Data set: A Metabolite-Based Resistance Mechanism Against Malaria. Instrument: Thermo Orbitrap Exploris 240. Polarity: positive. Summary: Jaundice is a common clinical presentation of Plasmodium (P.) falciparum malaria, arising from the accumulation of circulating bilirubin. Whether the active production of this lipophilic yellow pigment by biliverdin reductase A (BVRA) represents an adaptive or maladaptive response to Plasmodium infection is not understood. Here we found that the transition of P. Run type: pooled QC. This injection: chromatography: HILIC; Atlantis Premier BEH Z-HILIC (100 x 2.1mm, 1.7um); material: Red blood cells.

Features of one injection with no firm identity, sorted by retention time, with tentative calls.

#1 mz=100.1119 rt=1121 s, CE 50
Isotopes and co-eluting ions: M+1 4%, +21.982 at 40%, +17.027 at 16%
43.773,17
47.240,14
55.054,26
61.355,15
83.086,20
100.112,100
The ion is C6H14N+.

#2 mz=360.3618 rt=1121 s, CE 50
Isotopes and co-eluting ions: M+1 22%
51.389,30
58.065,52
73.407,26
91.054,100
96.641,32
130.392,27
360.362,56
Tentatively Cetalkonium, CCCCCCCCCCCCCCCC[N+](C)(C)Cc1ccccc1 or a related isomer (C25H46N, [M]+). A better scan would help confirm this. Estimated probability 0.57.
Structure candidates for C25H46N [M]+, most likely first: Cetalkonium, CCCCCCCCCCCCCCCC[N+](C)(C)Cc1ccccc1: 0.57; benzyl-(2-ethyltetradecyl)-dimethylazanium, CCCCCCCCCCCCC(CC)C[N+](C)(C)Cc1ccccc1: 0.03; other: 0.40

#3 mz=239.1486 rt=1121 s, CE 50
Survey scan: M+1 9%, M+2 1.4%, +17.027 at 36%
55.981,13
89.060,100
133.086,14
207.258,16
Tentatively pentaethylene glycol, OCCOCCOCCOCCOCCO (C10H22O6, [M+H]+). Estimated probability 0.59.
Structure candidates for C10H22O6 [M+H]+, most likely first: pentaethylene glycol, OCCOCCOCCOCCOCCO: 0.59; other: 0.41

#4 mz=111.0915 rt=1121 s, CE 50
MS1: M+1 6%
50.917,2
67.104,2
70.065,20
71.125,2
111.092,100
The ion is C6H11N2+. A better scan would help confirm this. Estimated probability 0.97.

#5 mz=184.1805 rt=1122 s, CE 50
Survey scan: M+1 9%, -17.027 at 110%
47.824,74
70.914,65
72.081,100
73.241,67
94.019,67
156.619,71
C10H22N3+; most likely C10H21N3 as [M+H]+. No structure assigned. Some main peaks are unassigned, so the spectrum may be mixed.

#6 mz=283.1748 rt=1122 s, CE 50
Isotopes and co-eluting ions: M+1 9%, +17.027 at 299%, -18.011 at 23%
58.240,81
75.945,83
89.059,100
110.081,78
Ion formula probably C12H27O7+. Some main peaks are unassigned, so the spectrum may be mixed.

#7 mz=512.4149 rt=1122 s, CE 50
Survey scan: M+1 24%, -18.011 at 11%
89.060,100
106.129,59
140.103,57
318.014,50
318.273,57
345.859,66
The ion is C26H58NO8+. A better scan would help confirm this. Some main peaks are unassigned, so the spectrum may be mixed.

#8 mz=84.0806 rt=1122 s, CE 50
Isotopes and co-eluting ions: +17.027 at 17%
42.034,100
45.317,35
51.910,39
The ion is C5H10N+. Possibly formed in the source. Estimated probability 1.00.

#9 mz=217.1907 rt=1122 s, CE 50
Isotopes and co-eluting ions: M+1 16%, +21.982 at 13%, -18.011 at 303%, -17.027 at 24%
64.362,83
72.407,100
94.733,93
The ion is C11H25N2O2+. This ion alone may not settle the call. Some main peaks are unassigned, so the spectrum may be mixed.

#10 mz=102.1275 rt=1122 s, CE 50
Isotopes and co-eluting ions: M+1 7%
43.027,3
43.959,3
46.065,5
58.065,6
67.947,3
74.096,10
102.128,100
Tentatively Triethylamine, CCN(CC)CC (C6H15N, [M+H]+). Estimated probability 0.69.
Structure candidates for C6H15N [M+H]+, most likely first: Triethylamine, CCN(CC)CC: 0.69; other: 0.31

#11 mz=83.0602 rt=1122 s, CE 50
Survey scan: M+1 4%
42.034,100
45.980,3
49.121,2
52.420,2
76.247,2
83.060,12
The ion is C4H7N2+. A better scan would help confirm this. Estimated probability 0.98.

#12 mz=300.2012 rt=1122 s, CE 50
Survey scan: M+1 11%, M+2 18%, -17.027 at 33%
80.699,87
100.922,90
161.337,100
Ion formula probably C12H30NO7+. This ion alone may not settle the call. Some main peaks are unassigned, so the spectrum may be mixed.

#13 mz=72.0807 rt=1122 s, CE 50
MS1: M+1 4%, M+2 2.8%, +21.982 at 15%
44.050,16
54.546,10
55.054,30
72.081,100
C4H10N+; most likely C4H9N as [M+H]+. No structure assigned. Estimated probability 0.88.
Structure candidates for C4H9N [M+H]+, most likely first: Pyrrolidine, C1CCNC1: 0.18; butan-1-imine, CCCC=N: 0.03; other: 0.79

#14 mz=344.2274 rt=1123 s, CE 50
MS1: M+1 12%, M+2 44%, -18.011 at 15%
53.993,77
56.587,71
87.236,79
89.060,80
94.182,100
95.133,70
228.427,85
Ion formula probably C14H34NO8+. Some main peaks are unassigned, so the spectrum may be mixed.

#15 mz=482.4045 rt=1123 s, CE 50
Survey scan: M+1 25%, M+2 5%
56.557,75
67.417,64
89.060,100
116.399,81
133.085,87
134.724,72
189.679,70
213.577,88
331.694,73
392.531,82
The ion is C25H56NO7+. A better scan would help confirm this. Some main peaks are unassigned, so the spectrum may be mixed.

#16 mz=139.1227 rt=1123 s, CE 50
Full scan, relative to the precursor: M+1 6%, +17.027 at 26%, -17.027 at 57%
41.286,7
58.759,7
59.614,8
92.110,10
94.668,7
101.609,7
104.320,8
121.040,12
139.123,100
The ion is C8H15N2+. A better scan would help confirm this.

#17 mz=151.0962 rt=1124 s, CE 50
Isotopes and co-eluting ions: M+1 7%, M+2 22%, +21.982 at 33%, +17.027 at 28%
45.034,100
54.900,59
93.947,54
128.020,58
C6H15O4+; most likely C6H14O4 as [M+H]+. No structure assigned. Some main peaks are unassigned, so the spectrum may be mixed.

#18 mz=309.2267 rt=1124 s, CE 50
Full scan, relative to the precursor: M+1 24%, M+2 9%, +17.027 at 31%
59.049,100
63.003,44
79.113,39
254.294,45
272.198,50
The ion is C15H33O6+. A better scan would help confirm this. Estimated probability 0.94.
Structure candidates for C15H32O6 [M+H]+, most likely first: PPG (5), CC(O)COC(C)COC(C)COC(C)COC(C)CO: 0.34; other: 0.66

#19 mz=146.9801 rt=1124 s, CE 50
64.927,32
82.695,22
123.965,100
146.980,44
Likely inorganic or metal-containing ion. A better scan would help confirm this. Estimated probability 0.78.

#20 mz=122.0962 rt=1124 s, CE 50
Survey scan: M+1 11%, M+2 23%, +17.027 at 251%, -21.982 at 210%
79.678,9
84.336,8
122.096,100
Ion formula probably C8H12N+. This ion alone may not settle the call.

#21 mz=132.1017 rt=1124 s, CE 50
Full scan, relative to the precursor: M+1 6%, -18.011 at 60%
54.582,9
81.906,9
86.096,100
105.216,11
C6H14NO2+; most likely C6H13NO2 as [M+H]+. No structure assigned. A better scan would help confirm this. Estimated probability 0.78.
Structure candidates for C6H13NO2 [M+H]+, most likely first: Leucine, CC(C)CC(N)C(=O)O: 0.13; Isoleucine, CCC(C)C(N)C(=O)O: 0.03; other: 0.84

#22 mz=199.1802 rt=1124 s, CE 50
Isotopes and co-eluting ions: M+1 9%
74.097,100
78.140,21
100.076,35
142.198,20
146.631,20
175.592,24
C11H23N2O+; most likely C11H22N2O as [M+H]+. No structure assigned. Estimated probability 0.89.
Structure candidates for C11H22N2O [M+H]+, most likely first: 3-cyclohexyl-1,1-diethylurea, CCN(CC)C(=O)NC1CCCCC1: 0.22; other: 0.78

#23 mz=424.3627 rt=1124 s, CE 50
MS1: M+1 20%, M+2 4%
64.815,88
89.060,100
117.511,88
Ion formula probably C22H50NO6+. A better scan would help confirm this. Some main peaks are unassigned, so the spectrum may be mixed.

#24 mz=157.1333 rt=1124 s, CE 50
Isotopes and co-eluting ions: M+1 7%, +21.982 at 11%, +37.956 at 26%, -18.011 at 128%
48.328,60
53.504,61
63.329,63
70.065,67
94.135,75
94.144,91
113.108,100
C8H17N2O+; most likely C8H16N2O as [M+H]+. No structure assigned. Some main peaks are unassigned, so the spectrum may be mixed.

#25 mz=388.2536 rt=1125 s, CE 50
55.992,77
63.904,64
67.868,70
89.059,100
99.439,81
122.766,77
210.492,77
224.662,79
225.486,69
Ion formula probably C16H38NO9+. A better scan would help confirm this. Some main peaks are unassigned, so the spectrum may be mixed. The spectrum may be mixed.

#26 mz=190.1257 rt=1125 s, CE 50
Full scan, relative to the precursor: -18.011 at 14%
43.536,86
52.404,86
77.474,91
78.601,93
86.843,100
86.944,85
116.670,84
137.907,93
Ion formula probably C9H20NOS+. A better scan would help confirm this. Some main peaks are unassigned, so the spectrum may be mixed.

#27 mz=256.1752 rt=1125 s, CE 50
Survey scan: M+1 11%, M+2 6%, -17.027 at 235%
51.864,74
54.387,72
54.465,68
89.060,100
The ion is C10H26NO6+. This ion alone may not settle the call. Some main peaks are unassigned, so the spectrum may be mixed.

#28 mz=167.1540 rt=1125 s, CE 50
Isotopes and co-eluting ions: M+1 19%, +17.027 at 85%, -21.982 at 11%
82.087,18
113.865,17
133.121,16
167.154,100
Ion formula probably C10H19N2+.

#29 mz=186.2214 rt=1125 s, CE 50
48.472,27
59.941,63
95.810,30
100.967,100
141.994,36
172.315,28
Ion formula probably C12H28N+. Some main peaks are unassigned, so the spectrum may be mixed. The spectrum may be mixed.

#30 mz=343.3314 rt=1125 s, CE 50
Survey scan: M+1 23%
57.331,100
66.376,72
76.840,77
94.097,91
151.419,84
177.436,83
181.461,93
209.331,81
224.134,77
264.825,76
Ion formula probably C20H43N2O2+. Some main peaks are unassigned, so the spectrum may be mixed.
